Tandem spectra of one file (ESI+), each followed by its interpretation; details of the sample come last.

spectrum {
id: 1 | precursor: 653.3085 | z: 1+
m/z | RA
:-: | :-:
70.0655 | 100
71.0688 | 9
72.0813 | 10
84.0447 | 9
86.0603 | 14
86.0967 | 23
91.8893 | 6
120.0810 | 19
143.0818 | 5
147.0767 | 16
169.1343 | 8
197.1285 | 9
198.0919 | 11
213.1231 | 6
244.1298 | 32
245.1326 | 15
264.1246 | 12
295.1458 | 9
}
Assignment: Small ions: 169.1343 C9H17N2O+, 147.0767 C5H11N2O3+, 143.0818 C6H11N2O2+, 120.0810 C8H10N+, 86.0967 C5H12N+, 86.0603 C4H8NO+, 84.0447 C4H6NO+, 72.0813 C4H10N+, 70.0655 C4H8N+. Retention 274 s.

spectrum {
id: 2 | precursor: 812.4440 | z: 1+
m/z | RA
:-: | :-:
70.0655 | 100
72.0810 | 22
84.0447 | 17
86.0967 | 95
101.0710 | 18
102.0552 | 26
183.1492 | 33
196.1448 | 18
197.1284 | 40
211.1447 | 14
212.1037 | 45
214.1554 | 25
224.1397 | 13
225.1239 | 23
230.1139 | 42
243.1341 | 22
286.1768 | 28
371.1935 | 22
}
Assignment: Small ions: 102.0552 C4H8NO2+, 101.0710 C4H9N2O+, 86.0967 C5H12N+, 84.0447 C4H6NO+, 72.0810 C4H10N+, 70.0655 C4H8N+. Retention 279 s.

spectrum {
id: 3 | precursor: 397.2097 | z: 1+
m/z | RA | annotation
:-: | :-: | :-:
70.0656 | 23 | C4H8N+
86.0967 | 32 | C5H12N+
116.0708 | 100 | C5H10NO2+
}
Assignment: C18H29N4O6+; most likely C18H28N4O6 as [M+H]+. No structure assigned. Likely class: Polypeptides. Retention 278 s.
Candidates for C18H28N4O6 [M+H]+, with the chance of each: CC(C)CC(NC(=O)CNC(=O)C1CCC(=O)N1)C(=O)N1CCCC1C(=O)O (in silico) (0.14) | CCC(C)C(NC(=O)CNC(=O)C1CCC(=O)N1)C(=O)N1CCCC1C(=O)O (in silico) (0.06) | not listed (0.80)

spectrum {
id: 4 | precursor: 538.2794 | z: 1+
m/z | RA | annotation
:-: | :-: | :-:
70.0656 | 100 | C4H8N+
72.0812 | 10 | C4H10N+
84.0446 | 8 | C4H6NO+
84.0810 | 9 | C5H10N+
86.0968 | 19 | C5H12N+
91.8875 | 5 | 
116.0709 | 29 | C5H10NO2+
120.0810 | 20 | C8H10N+
129.1023 | 7 | C6H13N2O+
136.0758 | 6 | C8H10NO+
198.0918 | 18 | C13H12NO+
228.1029 | 10 | C14H14NO2+
229.1556 | 20 | C11H21N2O3+
244.1287 | 14 | C10H18N3O4+
264.1230 | 24 | C14H18NO4+
295.1437 | 14 | C18H19N2O2+
343.1667 | 6 | C19H23N2O4+
454.2320 | 17 | C22H34N2O8+•
}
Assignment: Ion formula probably C26H40N3O9+. Retention 282 s.
Candidates for C26H39N3O9 [M+H]+, with the chance of each: CC(C)CC(NC(=O)C1CCCN1C(=O)C(Cc1ccccc1)NCC(=O)C(O)C(O)C(O)CO)C(=O)O (in silico) (0.06) | CCC(C)C(NC(=O)C1CCCN1C(=O)C(Cc1ccccc1)NCC(=O)C(O)C(O)C(O)CO)C(=O)O (in silico) (0.05) | not listed (0.89)

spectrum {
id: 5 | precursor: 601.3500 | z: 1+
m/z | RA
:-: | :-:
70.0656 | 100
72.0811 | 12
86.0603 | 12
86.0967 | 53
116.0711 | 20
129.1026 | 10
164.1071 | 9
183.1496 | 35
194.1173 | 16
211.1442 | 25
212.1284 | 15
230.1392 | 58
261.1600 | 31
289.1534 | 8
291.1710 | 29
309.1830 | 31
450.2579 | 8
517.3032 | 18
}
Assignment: Formula candidates: C33H49N2O8+ 0.27. Small ions: 164.1071 C10H14NO+, 129.1026 C6H13N2O+, 116.0711 C5H10NO2+, 86.0967 C5H12N+, 86.0603 C4H8NO+, 72.0811 C4H10N+, 70.0656 C4H8N+. Retention 279 s.

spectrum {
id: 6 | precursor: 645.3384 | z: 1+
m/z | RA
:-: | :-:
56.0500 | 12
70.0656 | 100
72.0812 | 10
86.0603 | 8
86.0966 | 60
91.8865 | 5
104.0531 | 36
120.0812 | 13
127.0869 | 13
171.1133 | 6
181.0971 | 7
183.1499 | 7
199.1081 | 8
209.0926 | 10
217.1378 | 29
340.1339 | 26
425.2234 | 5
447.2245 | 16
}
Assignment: Small ions: 171.1133 C8H15N2O2+, 127.0869 C6H11N2O+, 120.0812 C8H10N+, 86.0966 C5H12N+, 86.0603 C4H8NO+, 72.0812 C4H10N+, 70.0656 C4H8N+, 56.0500 C3H6N+. Retention 279 s.

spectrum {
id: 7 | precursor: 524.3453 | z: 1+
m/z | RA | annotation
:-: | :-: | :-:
70.0655 | 78 | C4H8N+
72.0812 | 15 | C4H10N+
86.0966 | 14 | C5H12N+
116.0707 | 28 | C5H10NO2+
169.1338 | 100 | C9H17N2O+
185.1651 | 17 | C10H21N2O+
197.1287 | 76 | C10H17N2O2+
213.1599 | 17 | C11H21N2O2+
310.2131 | 14 | C16H28N3O3+
312.1922 | 24 | C15H26N3O4+
409.2817 | 5 | C21H37N4O4+
}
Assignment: Tentatively CC(C)CC(NC(=O)C(N)C(C)C)C(=O)N1CCCC1C(=O)NC(C(=O)N1CCCC1C(=O)O)C(C)C or a related isomer (C26H45N5O6, [M+H]+). Retention 275 s.
Candidates for C26H45N5O6 [M+H]+, with the chance of each: CC(C)CC(NC(=O)C(N)C(C)C)C(=O)N1CCCC1C(=O)NC(C(=O)N1CCCC1C(=O)O)C(C)C (0.61) | CCC(C)C(NC(=O)C(N)C(C)C)C(=O)N1CCCC1C(=O)NC(C(=O)N1CCCC1C(=O)O)C(C)C (in silico) (0.03) | not listed (0.36)

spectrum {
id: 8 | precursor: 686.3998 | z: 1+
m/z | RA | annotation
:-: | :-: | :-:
70.0656 | 100 | C4H8N+
112.0871 | 32 | C5H10N3+
115.0867 | 4 | C5H11N2O+
127.0868 | 12 | C6H11N2O+
140.0819 | 6 | C6H10N3O+
154.0978 | 6 | C7H12N3O+
155.0817 | 18 | C7H11N2O2+
157.1087 | 13 | C6H13N4O+
169.1086 | 44 | C7H13N4O+
197.1035 | 20 | C8H13N4O2+
217.1342 | 7 | C13H17N2O+
229.1551 | 31 | C11H21N2O3+
}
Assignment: Tentatively CCC(C)C(NC(=O)C1CCCN1C(=O)C(Cc1ccccc1)NC(=O)C1CCCN1C(=O)CNC(=O)C(N)CCCNC(=N)N)C(=O)O or a related isomer (C33H51N9O7, [M+H]+). Retention 275 s.
Candidates for C33H51N9O7 [M+H]+, with the chance of each: CCC(C)C(NC(=O)C1CCCN1C(=O)C(Cc1ccccc1)NC(=O)C1CCCN1C(=O)CNC(=O)C(N)CCCNC(=N)N)C(=O)O (0.60) | not listed (0.40)

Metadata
Source: Bacteroides thetaiotaomicron
MS platform: Q Exactive
Preparation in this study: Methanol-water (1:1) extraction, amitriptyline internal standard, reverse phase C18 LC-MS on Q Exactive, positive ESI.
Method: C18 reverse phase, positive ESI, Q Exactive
Treatment: none (BHI only)
Time: 0 h
Extract: methanol-water (1:1)
Setting: anaerobic
Material: culture supernatant
Dose: 20 uL
Strain: VPI-5482
Medium: diluted BHI
Project: Bacteroides thetaiotaomicron
Accession: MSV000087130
